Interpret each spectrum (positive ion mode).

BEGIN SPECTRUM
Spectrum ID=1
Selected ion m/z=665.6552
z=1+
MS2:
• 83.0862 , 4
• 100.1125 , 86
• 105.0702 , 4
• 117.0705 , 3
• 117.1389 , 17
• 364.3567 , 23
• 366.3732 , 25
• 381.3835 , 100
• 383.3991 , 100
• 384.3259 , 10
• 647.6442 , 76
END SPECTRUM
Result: Ion C42H85N2O3+, likely [M+H]+ of C42H84N2O3; structure open. Observed at 27.5 min.

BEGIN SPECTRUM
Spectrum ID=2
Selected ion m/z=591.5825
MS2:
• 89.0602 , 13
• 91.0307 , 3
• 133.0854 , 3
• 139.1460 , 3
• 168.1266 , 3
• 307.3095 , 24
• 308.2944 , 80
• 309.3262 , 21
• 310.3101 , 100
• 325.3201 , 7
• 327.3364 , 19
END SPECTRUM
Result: Ion C38H75N2O2+, likely [M+H]+ of C38H74N2O2; structure open. Observed at 27.3 min.

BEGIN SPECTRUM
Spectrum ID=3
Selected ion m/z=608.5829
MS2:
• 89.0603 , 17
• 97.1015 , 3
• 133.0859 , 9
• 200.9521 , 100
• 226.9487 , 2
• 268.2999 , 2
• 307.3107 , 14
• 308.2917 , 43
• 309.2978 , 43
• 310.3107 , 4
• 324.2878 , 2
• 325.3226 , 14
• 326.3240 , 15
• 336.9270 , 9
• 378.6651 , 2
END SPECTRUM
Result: Tentative composition C38H75N2O3+. What was isolated is the M+1 isotope of that ion. Observed at 27.3 min.

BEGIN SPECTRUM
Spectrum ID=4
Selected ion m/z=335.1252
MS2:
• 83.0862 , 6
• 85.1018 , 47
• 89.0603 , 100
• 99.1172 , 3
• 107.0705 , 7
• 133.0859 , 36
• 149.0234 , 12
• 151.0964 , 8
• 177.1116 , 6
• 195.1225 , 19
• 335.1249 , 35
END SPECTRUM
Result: Ion C19H20NaO4+, likely [M+Na]+ of C19H20O4; structure open. Another ion of the same compound would help confirm this. Confidence 0.77. Observed at 27.4 min.
Fragment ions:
- 83.0862 C6H11+
- 85.1018 C6H13+
- 107.0705 C4H11O3+
- 149.0234 C8H5O3+
- 335.1249 C19H20NaO4+ precursor

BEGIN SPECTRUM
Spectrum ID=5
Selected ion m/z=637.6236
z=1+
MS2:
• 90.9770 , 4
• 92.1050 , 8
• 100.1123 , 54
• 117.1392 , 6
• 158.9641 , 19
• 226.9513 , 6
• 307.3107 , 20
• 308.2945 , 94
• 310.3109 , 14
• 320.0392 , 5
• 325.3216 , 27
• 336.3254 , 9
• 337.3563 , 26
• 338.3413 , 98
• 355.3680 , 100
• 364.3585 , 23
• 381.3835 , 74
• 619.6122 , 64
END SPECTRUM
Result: Ion C40H81N2O3+, likely [M+H]+ of C40H80N2O3; structure open. Observed at 27.4 min.

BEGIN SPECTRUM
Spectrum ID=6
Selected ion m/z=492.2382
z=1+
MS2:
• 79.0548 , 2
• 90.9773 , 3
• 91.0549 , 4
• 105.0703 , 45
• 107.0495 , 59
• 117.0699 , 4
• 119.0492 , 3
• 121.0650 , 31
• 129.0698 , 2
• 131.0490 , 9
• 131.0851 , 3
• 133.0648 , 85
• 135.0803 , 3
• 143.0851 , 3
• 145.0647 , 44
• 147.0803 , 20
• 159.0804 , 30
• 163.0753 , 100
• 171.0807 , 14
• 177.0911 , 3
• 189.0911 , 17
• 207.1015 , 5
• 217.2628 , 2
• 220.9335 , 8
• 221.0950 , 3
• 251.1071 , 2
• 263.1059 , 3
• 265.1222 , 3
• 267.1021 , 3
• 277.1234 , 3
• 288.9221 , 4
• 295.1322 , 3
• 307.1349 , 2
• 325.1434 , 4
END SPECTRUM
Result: Ion C29H34NO6+, likely [M+NH4]+ of C29H30O6; structure open. Likely class: Benzene and substituted derivatives. Confidence 0.99. Observed at 27.4 min.
Chance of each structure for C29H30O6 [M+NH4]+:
- c1ccc(OCC2CO2)c(Cc2cccc(Cc3ccccc3OCC3CO3)c2OCC2CO2)c1 (0.09)
- CC(c1ccc(OCC2CO2)cc1)(c1ccc(OCC2CO2)cc1)c1ccc(OCC2CO2)cc1 (0.06)
- c1cc(OCC2CO2)ccc1Cc1ccc(Cc2ccc(OCC3CO3)cc2)c(OCC2CO2)c1 (0.04)
- something else (0.81)
Fragment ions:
- 105.0703 C8H9+
- 107.0495 C7H7O+
- 121.0650 C8H9O+
- 131.0490 C9H7O+
- 133.0648 C9H9O+
- 145.0647 C10H9O+
- 147.0803 C10H11O+
- 159.0804 C11H11O+
- 163.0753 C10H11O2+
- 171.0807 C12H11O+
- 189.0911 C12H13O2+
- 207.1015 C12H15O3+

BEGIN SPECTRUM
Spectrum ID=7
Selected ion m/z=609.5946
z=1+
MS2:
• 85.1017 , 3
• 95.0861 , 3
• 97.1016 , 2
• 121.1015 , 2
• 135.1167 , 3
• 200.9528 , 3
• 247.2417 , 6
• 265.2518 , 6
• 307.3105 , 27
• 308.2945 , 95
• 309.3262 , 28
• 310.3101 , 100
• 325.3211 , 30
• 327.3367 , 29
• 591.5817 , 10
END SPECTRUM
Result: Composition C38H77N2O3+; not identified further. Observed at 27.3 min.

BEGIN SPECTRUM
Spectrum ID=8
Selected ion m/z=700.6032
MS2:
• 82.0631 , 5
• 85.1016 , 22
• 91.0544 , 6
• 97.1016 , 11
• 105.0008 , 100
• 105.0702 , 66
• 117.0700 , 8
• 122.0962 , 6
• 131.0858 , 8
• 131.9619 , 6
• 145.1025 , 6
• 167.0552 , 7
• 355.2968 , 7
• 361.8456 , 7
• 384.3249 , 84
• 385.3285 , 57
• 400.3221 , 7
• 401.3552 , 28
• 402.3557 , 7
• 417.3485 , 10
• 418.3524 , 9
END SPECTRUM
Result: Low-mass fragments fit 131.0858 C10H11+, 117.0700 C9H9+, 105.0702 C8H9+, 97.1016 C7H13+, 91.0544 C7H7+, 85.1016 C6H13+. Observed at 27.5 min.

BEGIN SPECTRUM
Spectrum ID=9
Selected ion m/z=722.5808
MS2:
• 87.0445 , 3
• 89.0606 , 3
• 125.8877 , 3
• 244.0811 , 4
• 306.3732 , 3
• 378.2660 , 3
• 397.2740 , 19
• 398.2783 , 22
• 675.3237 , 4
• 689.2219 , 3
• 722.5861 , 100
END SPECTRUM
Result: Low-mass fragments fit 89.0606 C4H9O2+, 87.0445 C4H7O2+. Observed at 27.5 min.

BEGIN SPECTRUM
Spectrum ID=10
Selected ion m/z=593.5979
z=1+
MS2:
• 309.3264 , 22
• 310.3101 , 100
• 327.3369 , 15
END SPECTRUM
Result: Composition C38H77N2O2+; not identified further. Observed at 27.4 min.

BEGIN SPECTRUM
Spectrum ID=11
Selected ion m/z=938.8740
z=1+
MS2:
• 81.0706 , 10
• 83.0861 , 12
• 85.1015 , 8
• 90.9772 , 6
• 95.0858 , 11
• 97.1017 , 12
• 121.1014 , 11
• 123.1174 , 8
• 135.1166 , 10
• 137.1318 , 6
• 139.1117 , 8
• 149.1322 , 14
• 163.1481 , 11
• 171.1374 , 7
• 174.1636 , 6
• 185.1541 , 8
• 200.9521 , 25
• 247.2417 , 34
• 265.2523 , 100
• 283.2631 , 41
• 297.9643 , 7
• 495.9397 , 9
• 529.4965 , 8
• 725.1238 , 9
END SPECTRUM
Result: Low-mass fragments fit 123.1174 C9H15+, 121.1014 C9H13+, 97.1017 C7H13+, 95.0858 C7H11+, 85.1015 C6H13+, 83.0861 C6H11+, 81.0706 C6H9+. Observed at 27.2 min.

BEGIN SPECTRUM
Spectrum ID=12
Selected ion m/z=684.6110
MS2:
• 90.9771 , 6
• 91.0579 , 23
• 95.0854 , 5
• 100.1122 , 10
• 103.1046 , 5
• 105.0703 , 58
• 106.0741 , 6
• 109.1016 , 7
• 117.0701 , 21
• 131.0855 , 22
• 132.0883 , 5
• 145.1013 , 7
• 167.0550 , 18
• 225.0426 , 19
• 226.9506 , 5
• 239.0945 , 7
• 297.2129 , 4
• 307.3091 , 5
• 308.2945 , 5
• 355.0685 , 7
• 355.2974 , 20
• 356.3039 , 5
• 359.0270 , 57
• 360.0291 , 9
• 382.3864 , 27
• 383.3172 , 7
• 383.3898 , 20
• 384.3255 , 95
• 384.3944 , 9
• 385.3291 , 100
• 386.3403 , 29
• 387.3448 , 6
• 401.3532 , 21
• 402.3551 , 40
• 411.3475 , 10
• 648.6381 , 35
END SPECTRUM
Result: Neutral losses: HCl to 648.6381. Low-mass fragments fit 145.1013 C11H13+, 117.0701 C9H9+, 109.1016 C8H13+, 105.0703 C8H9+, 100.1122 C6H14N+. Observed at 27.4 min.

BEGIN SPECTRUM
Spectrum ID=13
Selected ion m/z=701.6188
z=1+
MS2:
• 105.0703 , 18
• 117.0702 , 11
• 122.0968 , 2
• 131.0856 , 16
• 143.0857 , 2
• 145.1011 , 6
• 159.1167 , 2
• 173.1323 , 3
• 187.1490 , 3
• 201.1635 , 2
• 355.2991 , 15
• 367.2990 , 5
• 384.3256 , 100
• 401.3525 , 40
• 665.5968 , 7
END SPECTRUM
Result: Tentative composition C44H81N2O4+. Likely class: Fatty Acyls. Confidence 0.67. Observed at 27.3 min.
Chance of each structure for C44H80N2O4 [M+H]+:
- CCCCCCC(O)CCCCCCCCCCC(=O)NCc1cccc(CNC(=O)CCCCCCCCCCC(O)CCCCCC)c1 (0.42)
- something else (0.58)
Fragment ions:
- 105.0703 C8H9+
- 117.0702 C9H9+
- 131.0856 C10H11+
- 145.1011 C11H13+

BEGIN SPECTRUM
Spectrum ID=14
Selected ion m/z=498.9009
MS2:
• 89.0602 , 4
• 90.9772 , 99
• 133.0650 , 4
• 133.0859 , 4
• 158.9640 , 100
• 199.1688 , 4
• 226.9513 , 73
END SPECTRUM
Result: Probably not a sample metabolite as such: salt cluster ion, C7H3O10F6Na6+. Confidence 0.96. Observed at 27.3 min.

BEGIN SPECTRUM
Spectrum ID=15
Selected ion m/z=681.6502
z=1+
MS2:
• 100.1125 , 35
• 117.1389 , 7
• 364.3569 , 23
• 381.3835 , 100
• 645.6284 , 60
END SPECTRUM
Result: Composition C42H85N2O4+; not identified further. Observed at 27.4 min.

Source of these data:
Species: Homo sapiens
MS platform: Exactive (Thermo Scientific)
This injection: material: hepatoma cells; extract: chloroform/methanol; treatment: untreated control; strain: HepG2
Project: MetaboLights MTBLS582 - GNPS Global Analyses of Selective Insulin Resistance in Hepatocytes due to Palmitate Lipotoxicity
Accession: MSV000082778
